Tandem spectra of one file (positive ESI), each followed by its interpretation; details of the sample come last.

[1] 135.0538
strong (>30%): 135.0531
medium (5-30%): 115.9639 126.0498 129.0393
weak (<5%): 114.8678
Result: Best ion formula, uncertain: C5H8N2NaO+. This ion alone may not settle the call. Retention time: 5.4 min.

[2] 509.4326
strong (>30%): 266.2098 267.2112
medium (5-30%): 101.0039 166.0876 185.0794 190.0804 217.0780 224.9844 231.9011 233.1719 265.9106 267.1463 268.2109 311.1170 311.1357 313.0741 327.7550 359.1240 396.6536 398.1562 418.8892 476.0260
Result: Tentatively N-lauroylethanolamine, CCCCCCCCCCCC(=O)NCCO or a related isomer (C14H29NO2, [2M+Na]+). This ion alone may not settle the call. Confidence 0.55. Retention time: 5.4 min.

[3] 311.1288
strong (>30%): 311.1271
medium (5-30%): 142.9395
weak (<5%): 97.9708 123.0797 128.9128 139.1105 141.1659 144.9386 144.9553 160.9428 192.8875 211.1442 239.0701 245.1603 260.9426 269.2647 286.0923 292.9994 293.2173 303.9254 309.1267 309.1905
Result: Best ion formula, uncertain: C19H19O4+. The call may need more than this one scan. Retention time: 5.5 min.

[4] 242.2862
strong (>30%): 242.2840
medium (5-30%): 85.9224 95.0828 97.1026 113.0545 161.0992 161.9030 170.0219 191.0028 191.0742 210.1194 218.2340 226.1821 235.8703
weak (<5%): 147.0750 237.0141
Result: Best ion formula, uncertain: C16H36N+. Retention time: 5.6 min.

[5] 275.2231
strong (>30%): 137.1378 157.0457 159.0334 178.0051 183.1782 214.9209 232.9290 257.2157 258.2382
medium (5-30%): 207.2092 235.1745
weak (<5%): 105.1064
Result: Best ion formula, uncertain: C15H31O4+. Some main peaks are unassigned, so the spectrum may be mixed. Retention time: 5.9 min.

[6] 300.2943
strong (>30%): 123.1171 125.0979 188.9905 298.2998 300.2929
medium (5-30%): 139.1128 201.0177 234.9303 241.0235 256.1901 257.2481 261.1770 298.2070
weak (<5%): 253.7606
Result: No annotation. Retention time: 5.9 min.

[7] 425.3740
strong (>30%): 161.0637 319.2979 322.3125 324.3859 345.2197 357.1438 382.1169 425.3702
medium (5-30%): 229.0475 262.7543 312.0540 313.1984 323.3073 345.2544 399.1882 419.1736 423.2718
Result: Best ion formula, uncertain: C25H49N2O3+. A better scan would help confirm this. Some main peaks are unassigned, so the spectrum may be mixed. Retention time: 6.0 min.

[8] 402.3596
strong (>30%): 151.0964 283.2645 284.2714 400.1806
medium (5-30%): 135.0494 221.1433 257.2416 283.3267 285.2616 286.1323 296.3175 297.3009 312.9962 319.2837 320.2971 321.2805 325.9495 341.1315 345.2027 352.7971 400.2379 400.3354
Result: Composition C23H48NO4+; not identified further. A better scan would help confirm this. Retention time: 6.1 min.

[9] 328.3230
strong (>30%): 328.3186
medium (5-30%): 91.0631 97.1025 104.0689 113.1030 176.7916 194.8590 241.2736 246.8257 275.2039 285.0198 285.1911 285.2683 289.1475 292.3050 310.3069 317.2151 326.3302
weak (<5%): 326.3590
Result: Best ion formula, uncertain: C20H42NO2+. Retention time: 6.1 min.

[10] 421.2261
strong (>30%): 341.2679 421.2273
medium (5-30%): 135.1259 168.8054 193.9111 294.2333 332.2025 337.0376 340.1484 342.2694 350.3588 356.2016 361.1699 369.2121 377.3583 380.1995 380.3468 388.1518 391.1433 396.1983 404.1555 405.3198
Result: Best ion formula, uncertain: C18H38NaO7S+. A better scan would help confirm this. Some main peaks are unassigned, so the spectrum may be mixed. Retention time: 6.1 min.

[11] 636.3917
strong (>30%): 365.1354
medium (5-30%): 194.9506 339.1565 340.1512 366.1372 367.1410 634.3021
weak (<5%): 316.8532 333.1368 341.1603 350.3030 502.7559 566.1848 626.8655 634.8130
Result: Formula candidates: C31H59NO10P+, score 0.10. Retention time: 6.2 min.

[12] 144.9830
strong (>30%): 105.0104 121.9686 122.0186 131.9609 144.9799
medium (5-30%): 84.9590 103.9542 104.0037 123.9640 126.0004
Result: Reads as iron adduct ion (FeC3H7NO2+). A better scan would help confirm this. Confidence 0.93. Retention time: 6.3 min.

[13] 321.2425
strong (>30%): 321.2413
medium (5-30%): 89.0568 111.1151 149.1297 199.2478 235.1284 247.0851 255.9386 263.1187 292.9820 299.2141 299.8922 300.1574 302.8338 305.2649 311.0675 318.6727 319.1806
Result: Best ion formula, uncertain: C18H34NaO3+. This ion alone may not settle the call. Some main peaks are unassigned, so the spectrum may be mixed. Retention time: 6.3 min.

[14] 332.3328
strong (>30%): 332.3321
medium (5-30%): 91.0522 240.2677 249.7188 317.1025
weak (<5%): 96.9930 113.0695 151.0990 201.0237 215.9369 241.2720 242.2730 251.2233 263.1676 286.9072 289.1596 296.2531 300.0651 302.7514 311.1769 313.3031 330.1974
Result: Tentatively Benzyl-dimethyl-tetradecylammonium, CCCCCCCCCCCCCC[N+](C)(C)Cc1ccccc1 or a related isomer (C23H42N, [M]+). Retention time: 6.3 min.

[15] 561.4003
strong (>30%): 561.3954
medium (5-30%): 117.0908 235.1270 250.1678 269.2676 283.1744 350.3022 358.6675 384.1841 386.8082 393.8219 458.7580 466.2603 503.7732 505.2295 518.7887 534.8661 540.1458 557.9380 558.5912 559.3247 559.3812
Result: Best ion formula, uncertain: C28H58NaO9+. This ion alone may not settle the call. Retention time: 6.7 min.

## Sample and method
Organism: Homo sapiens
Mass spectrometer: maXis
Clinical group: healthy
Material: hand skin swab
Extract: ethanol-water (1:1)
Method: C18 reverse phase, ESI positive, maXis
Title: Trace detection of skin molecules on objects Volunteers 1-11 MS/MS Data
Tags: proteomics
